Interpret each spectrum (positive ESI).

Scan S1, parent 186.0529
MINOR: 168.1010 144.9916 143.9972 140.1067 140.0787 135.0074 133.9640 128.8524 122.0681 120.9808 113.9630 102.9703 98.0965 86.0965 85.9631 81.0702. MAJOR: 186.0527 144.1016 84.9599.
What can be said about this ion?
Tentative composition C9H9NNaO2+. Another ion of the same compound would help confirm this. tR 341 s.

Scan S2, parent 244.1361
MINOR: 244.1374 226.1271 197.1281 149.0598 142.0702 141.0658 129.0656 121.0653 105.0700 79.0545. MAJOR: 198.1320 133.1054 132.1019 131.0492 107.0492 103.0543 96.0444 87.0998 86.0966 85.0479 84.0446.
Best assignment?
Candidate ion formulas, none certain: C12H22NO2S+ (score 0.88, explains 76%). If right, neutral C12H21NO2S, [M+H]+. Under C12H22NO2S+: assigned ions: 198.1320 C11H20NS+, 133.1054 C7H17S+, 132.1019 C6H14NO2+, 131.0492 C9H7O+, 107.0492 C7H7O+, 103.0543 C8H7+, 96.0444 C5H6NO+, 86.0966 C5H12N+, 84.0446 C4H6NO+, 79.0545 C6H7+. tR 341 s.

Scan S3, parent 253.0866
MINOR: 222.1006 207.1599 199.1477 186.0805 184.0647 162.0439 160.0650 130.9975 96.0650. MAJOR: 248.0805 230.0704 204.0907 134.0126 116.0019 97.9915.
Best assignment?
Likely calcium adduct ion: CaC10H17N2O3+. tR 345 s.

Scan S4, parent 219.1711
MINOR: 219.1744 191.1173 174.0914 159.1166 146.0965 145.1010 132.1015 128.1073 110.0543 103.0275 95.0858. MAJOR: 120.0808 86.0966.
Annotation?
Tentative composition C10H23N2O3+. tR 345 s.
Peak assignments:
- 132.1015 C6H14NO2+ loss of C4H9NO
- 128.1073 C7H14NO+ loss of C3H9NO2
- 120.0808 C8H10N+ loss of C2H13NO3
- 86.0966 C5H12N+

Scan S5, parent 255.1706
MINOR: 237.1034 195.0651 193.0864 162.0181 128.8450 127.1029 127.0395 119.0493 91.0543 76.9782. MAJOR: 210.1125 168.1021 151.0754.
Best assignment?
Ion C13H23N2O3+, likely [M+NH4]+ of C13H19NO3; structure open. tR 346 s.
Peak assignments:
- 210.1125 C11H16NO3+ loss of C2H7N
- 168.1021 C9H14NO2+ loss of C4H9NO
- 151.0754 C9H11O2+
Chance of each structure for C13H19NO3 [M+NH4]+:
- 15% CCCC(=O)NCCc1ccc(O)c(OC)c1 (in silico)
- 6% COc1cc(CCNC(=O)C(C)C)ccc1O (in silico)
- 79% other

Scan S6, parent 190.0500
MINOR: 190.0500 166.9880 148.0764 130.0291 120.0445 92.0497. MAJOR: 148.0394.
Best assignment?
[M+H]+ of C10H7NO3; a weak lead is 1-Acetylisatin, CC(=O)N1C(=O)C(=O)c2ccccc21 or something close to it. tR 345 s.
Peak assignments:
- 190.0500 precursor
- 148.0394 C8H6NO2+ loss of C2H2O
- 120.0445 C7H6NO+ loss of C3H2O2
Chance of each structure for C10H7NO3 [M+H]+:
- 39% 1-Acetylisatin, CC(=O)N1C(=O)C(=O)c2ccccc21
- 5% (2-oxoindol-3-yl) acetate, CC(=O)OC1=c2ccccc2=NC1=O
- 56% other

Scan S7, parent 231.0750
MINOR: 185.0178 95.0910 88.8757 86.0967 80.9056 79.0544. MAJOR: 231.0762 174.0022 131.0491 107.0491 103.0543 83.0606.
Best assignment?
Small ions: 103.0543 C8H7+, 83.0606 C4H7N2+, 79.0544 C6H7+. tR 334 s.

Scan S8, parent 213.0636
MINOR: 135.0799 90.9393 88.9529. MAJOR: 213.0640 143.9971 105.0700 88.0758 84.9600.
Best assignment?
Small ions: 105.0700 C8H9+, 88.0758 C4H10NO+. tR 337 s.

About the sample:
Organism or sample type: Fusarium culmorum
Instrument: Q-Exactive
Preparation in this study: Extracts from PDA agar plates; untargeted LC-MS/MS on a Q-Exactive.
This injection: medium: PDA agar; treatment: monoculture
Dataset: Fusarium - Serratia Interaction
Keywords: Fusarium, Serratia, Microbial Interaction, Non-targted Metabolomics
